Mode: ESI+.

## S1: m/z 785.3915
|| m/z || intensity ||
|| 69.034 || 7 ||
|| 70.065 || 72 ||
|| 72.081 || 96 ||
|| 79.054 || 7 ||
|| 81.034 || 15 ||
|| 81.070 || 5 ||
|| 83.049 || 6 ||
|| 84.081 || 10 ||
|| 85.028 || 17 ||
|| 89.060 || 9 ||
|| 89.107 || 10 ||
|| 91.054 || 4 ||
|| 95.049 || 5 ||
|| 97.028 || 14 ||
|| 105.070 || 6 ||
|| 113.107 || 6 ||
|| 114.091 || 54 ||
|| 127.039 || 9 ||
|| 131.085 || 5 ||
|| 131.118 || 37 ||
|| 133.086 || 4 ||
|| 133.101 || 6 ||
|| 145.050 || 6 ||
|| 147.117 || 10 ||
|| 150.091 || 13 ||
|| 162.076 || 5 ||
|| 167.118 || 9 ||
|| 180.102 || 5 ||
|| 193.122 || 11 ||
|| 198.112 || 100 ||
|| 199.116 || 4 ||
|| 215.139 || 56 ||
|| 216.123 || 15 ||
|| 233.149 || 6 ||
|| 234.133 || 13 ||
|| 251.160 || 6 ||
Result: Small ions: 167.118 C9H15N2O+, 150.091 C9H12NO+, 147.117 C11H15+, 145.050 C6H9O4+, 131.118 C6H15N2O+, 131.085 C10H11+, 127.039 C6H7O3+, 114.091 C6H12NO+, 113.107 C6H13N2+, 105.070 C8H9+, 97.028 C5H5O2+, 89.107 C4H13N2+, 89.060 C4H9O2+, 85.028 C4H5O2+, 84.081 C5H10N+, 83.049 C5H7O+, 81.070 C6H9+, 81.034 C5H5O+, 79.054 C6H7+, 72.081 C4H10N+, 70.065 C4H8N+, 69.034 C4H5O+. Possible markers: 70.065 (proline immonium). RT 4.6 min.

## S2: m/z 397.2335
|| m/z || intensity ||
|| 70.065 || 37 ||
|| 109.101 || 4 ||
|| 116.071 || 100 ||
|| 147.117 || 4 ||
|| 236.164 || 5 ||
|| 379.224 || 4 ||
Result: C20H33N2O6+; most likely C20H32N2O6 as [M+H]+. No structure assigned. Class: Carboxylic acids and derivatives. (p = 0.83). RT 4.6 min.
Ranked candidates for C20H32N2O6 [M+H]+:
- O=C(O)C1CCCN1C(=O)CCCCCCCCC(=O)N1CCCC1C(=O)O 0.38
- CCCCOC(=O)C1CCCN1C(=O)CCCCC(=O)N1CCCC1C(=O)O 0.10
- none of these 0.52
Peak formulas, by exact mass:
- 70.065 C4H8N+
- 109.101 C8H13+
- 116.071 C5H10NO2+
- 147.117 C11H15+
- 236.164 C14H22NO2+ (loss of C6H11NO4)
- 379.224 C20H31N2O5+ (loss of H2O)

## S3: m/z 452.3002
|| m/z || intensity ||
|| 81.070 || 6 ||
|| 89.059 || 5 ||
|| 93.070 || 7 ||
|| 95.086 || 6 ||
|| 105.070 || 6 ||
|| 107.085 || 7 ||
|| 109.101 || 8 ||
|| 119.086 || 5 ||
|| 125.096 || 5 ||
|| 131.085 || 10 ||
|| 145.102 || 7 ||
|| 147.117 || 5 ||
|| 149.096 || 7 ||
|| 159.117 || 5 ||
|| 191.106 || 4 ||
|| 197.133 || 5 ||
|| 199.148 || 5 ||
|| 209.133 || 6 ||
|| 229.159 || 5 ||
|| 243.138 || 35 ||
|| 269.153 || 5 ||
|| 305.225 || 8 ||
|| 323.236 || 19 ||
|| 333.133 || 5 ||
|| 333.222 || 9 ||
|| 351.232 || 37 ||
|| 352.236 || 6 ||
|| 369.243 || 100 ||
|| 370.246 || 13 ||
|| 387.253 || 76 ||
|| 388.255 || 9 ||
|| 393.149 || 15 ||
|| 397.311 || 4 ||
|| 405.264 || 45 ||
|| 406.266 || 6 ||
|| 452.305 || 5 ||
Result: C25H42NO6+; most likely C25H38O6 as [M+NH4]+. No structure assigned. (p = 0.82). RT 4.6 min.
Ranked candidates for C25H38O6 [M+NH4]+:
- CC(CCC(=O)OCO)C1CCC2C3C(=O)CC4CC(O)CCC4(C)C3CC(=O)C12C (in silico) 0.13
- none of these 0.87
Peak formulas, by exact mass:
- 81.070 C6H9+
- 93.070 C7H9+
- 95.086 C7H11+
- 105.070 C8H9+
- 107.085 C8H11+
- 109.101 C8H13+
- 119.086 C9H11+
- 125.096 C8H13O+
- 131.085 C10H11+
- 145.102 C11H13+
- 147.117 C11H15+
- 149.096 C10H13O+
- 159.117 C12H15+
- 191.106 C12H15O2+
- 197.133 C15H17+
- 199.148 C15H19+
- 209.133 C16H17+
- 229.159 C16H21O+
- 243.138 C16H19O2+
- 323.236 C23H31O+ (loss of C2H11NO5)
- 333.222 C24H29O+ (loss of CH13NO5)
- 351.232 C24H31O2+ (loss of CH11NO4)
- 369.243 C24H33O3+ (loss of CH9NO3)
- 387.253 C24H35O4+ (loss of CH7NO2)
- 405.264 C24H37O5+ (loss of CH5NO)
- 452.305 precursor

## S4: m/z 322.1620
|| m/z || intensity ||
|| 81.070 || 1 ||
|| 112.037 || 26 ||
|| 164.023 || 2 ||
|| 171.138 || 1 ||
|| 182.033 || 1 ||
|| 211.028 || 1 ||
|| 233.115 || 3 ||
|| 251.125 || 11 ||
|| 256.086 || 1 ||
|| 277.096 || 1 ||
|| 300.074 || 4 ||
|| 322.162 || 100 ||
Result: Ion formula probably C15H25NNaO5+. (p = 0.79). RT 4.6 min.
Peak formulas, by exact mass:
- 81.070 C6H9+
- 112.037 C3H7NNaO2+
- 171.138 C10H19O2+ (loss of C5H6NNaO3)
- 233.115 C12H18NaO3+ (loss of C3H7NO2)
- 251.125 C12H20NaO4+ (loss of C3H5NO)
- 322.162 precursor

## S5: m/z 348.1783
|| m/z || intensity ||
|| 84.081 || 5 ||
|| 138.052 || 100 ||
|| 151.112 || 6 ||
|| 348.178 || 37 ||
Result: C17H27NNaO5+; most likely C17H27NO5 as [M+Na]+. No structure assigned. This ion alone may not settle the call. (p = 0.79). RT 4.7 min.
Peak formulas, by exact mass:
- 84.081 C5H10N+
- 138.052 C5H9NNaO2+
- 151.112 C10H15O+ (loss of C7H12NNaO4)
- 348.178 precursor

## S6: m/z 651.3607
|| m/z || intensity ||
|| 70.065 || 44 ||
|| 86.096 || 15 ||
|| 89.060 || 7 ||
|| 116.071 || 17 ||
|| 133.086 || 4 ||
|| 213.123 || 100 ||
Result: Small ions: 116.071 C5H10NO2+, 89.060 C4H9O2+, 86.096 C5H12N+, 70.065 C4H8N+. Possible markers: 86.096 (leucine or isoleucine immonium), 70.065 (proline immonium). RT 4.8 min.

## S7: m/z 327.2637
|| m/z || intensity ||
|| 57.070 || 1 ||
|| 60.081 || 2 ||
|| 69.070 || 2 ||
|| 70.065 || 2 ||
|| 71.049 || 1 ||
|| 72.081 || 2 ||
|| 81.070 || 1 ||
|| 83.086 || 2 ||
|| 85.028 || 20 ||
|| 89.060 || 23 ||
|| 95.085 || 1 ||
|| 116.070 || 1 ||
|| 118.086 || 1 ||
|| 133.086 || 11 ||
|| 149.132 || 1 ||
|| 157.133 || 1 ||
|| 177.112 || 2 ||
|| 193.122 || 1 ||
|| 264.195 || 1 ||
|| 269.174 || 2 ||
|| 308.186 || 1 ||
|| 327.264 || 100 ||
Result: C18H35N2O3+; most likely C18H34N2O3 as [M+H]+. No structure assigned. (p = 0.73). RT 5.0 min.
Peak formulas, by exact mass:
- 57.070 C4H9+
- 60.081 C3H10N+
- 69.070 C5H9+
- 70.065 C4H8N+
- 71.049 C4H7O+
- 72.081 C4H10N+
- 81.070 C6H9+
- 83.086 C6H11+
- 85.028 C4H5O2+
- 95.085 C7H11+
- 116.070 C5H10NO2+
- 118.086 C5H12NO2+
- 149.132 C11H17+ (loss of C7H18N2O3)
- 157.133 C8H17N2O+ (loss of C10H18O2)
- 264.195 C16H26NO2+ (loss of C2H9NO)
- 327.264 precursor

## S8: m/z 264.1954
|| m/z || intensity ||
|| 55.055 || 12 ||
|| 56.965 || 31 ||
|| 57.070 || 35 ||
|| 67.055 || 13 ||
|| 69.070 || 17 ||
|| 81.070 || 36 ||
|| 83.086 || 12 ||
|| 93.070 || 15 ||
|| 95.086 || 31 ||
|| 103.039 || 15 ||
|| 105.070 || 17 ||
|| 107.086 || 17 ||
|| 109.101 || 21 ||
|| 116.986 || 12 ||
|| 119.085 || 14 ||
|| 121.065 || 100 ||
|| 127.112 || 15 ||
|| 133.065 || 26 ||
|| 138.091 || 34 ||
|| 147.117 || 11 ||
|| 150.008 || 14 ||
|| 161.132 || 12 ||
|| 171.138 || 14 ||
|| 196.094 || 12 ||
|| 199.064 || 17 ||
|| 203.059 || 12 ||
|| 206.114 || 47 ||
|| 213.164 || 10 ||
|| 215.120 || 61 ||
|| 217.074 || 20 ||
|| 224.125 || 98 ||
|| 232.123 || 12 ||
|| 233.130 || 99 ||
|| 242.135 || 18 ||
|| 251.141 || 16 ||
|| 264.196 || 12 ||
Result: Likely N-[2-(4-hydroxyphenyl)ethyl]octanamide, CCCCCCCC(=O)NCCc1ccc(O)cc1 (C16H25NO2, [M+H]+). Much of the strong signal is not assigned to this ion. RT 5.0 min.

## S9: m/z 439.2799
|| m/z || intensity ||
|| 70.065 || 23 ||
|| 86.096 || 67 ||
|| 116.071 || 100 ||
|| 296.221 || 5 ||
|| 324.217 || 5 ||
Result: C23H39N2O6+; most likely C23H38N2O6 as [M+H]+. No structure assigned. (p = 0.70). RT 5.1 min.
Ranked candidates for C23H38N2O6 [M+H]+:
- CCC(C)C(NC(=O)CC1CCC(=O)C1CCCCCO)C(=O)N1CCCC1C(=O)O (in silico) 0.17
- none of these 0.83
Peak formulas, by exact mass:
- 70.065 C4H8N+
- 86.096 C5H12N+
- 116.071 C5H10NO2+
- 296.221 C17H30NO3+ (loss of C6H9NO3)
- 324.217 C18H30NO4+ (loss of C5H9NO2)

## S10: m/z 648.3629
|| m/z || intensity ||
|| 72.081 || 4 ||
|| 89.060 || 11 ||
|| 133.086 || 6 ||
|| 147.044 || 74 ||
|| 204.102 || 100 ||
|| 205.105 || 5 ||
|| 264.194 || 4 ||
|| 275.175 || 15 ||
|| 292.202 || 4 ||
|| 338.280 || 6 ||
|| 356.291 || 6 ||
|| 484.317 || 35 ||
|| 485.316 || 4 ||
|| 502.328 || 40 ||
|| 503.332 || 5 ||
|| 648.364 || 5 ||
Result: C37H50N3O7+; most likely C37H49N3O7 as [M+H]+. No structure assigned. (p = 0.79). RT 5.1 min.
Peak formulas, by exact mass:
- 72.081 C4H10N+
- 147.044 C9H7O2+
- 204.102 C12H14NO2+
- 275.175 C16H23N2O2+
- 292.202 C16H26N3O2+
- 338.280 C19H36N3O2+
- 356.291 C19H38N3O3+
- 484.317 C28H42N3O4+ (loss of C9H8O3)
- 485.316 C32H41N2O2+ (loss of C5H9NO5)
- 502.328 C28H44N3O5+ (loss of C9H6O2)
- 648.364 precursor

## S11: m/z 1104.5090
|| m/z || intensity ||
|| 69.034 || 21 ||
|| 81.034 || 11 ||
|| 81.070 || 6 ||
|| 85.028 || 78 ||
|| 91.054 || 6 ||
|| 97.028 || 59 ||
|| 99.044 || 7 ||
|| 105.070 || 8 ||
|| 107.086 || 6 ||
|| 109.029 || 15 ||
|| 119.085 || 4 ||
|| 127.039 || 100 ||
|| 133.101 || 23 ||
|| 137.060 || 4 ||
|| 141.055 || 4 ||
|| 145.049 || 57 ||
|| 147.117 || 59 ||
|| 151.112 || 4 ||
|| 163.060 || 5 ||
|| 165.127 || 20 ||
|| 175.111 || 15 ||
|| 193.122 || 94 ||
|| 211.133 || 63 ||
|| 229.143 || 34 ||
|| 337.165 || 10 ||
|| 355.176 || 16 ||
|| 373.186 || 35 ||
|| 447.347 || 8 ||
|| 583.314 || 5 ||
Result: Small ions: 165.127 C11H17O+, 147.117 C11H15+, 145.049 C6H9O4+, 127.039 C6H7O3+, 109.029 C6H5O2+, 107.086 C8H11+, 105.070 C8H9+, 99.044 C5H7O2+, 97.028 C5H5O2+, 91.054 C7H7+, 85.028 C4H5O2+, 81.070 C6H9+, 81.034 C5H5O+, 69.034 C4H5O+. RT 5.1 min.

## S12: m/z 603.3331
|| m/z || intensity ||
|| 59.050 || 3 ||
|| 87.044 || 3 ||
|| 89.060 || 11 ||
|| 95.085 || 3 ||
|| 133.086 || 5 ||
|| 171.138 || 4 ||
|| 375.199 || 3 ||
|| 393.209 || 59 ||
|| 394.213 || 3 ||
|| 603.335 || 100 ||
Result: Ion formula probably C28H52NaO12+. (p = 0.54). RT 5.2 min.
Peak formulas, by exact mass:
- 59.050 C3H7O+
- 87.044 C4H7O2+
- 89.060 C4H9O2+
- 95.085 C7H11+
- 171.138 C10H19O2+
- 375.199 C16H32NaO8+
- 393.209 C16H34NaO9+
- 603.335 precursor

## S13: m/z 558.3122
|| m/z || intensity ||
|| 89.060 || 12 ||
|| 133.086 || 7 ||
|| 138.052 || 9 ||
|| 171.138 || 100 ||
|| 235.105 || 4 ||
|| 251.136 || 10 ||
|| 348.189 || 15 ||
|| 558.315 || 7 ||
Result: Small ions: 171.138 C10H19O2+, 89.060 C4H9O2+. RT 5.2 min.

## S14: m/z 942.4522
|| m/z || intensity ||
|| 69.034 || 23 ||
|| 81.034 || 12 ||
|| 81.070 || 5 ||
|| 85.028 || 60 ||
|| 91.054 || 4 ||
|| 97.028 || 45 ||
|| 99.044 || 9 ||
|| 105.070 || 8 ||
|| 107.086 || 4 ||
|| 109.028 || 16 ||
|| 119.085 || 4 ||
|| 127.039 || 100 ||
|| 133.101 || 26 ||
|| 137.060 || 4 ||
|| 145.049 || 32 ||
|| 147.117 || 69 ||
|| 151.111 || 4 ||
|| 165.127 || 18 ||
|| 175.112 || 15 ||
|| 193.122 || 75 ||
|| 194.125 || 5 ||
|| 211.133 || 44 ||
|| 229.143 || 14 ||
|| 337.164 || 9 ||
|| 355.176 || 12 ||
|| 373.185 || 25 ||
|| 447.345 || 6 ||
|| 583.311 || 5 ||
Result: Small ions: 165.127 C11H17O+, 147.117 C11H15+, 127.039 C6H7O3+, 109.028 C6H5O2+, 105.070 C8H9+, 99.044 C5H7O2+, 97.028 C5H5O2+, 85.028 C4H5O2+, 81.070 C6H9+, 81.034 C5H5O+, 69.034 C4H5O+. RT 5.3 min.

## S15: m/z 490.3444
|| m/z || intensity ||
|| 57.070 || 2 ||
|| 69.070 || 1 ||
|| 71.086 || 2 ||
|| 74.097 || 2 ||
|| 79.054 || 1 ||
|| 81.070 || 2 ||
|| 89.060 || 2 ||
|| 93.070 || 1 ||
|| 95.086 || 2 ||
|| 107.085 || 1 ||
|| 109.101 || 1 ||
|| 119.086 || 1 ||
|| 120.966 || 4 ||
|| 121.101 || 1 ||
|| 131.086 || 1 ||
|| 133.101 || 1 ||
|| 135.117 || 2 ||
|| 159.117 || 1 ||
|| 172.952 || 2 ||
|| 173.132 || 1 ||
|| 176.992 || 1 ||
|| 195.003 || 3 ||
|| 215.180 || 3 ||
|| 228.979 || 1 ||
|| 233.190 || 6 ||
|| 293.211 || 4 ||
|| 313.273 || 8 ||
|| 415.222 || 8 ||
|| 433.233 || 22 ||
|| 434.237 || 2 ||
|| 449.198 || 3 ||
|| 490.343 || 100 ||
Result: Small ions: 173.132 C13H17+, 135.117 C10H15+, 131.086 C10H11+, 121.101 C9H13+, 119.086 C9H11+, 109.101 C8H13+, 107.085 C8H11+, 95.086 C7H11+, 93.070 C7H9+, 89.060 C4H9O2+, 81.070 C6H9+, 74.097 C4H12N+, 71.086 C5H11+, 69.070 C5H9+, 57.070 C4H9+. RT 6.2 min.

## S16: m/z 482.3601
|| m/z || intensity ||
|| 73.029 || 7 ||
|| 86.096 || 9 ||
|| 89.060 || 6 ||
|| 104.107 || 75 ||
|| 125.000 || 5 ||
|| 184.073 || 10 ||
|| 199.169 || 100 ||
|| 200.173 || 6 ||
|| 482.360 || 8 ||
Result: A weak lead: LPC O-16:0, C24H52NO6P, [M+H]+. A better scan would help confirm this. (p = 0.64). RT 6.4 min.
Peak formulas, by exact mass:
- 73.029 C3H5O2+
- 86.096 C5H12N+
- 104.107 C5H14NO+
- 125.000 C2H6O4P+
- 184.073 C5H15NO4P+
- 199.169 C12H23O2+
- 482.360 precursor

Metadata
Organism: Homo sapiens
MS platform: Q Exactive
Study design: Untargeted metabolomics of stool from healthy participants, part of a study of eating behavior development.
Clinical group: healthy
Material: stool
Method: C18 RP-UHPLC, Q Exactive, positive mode
Extract: ethanol-water (9:1)
Dataset: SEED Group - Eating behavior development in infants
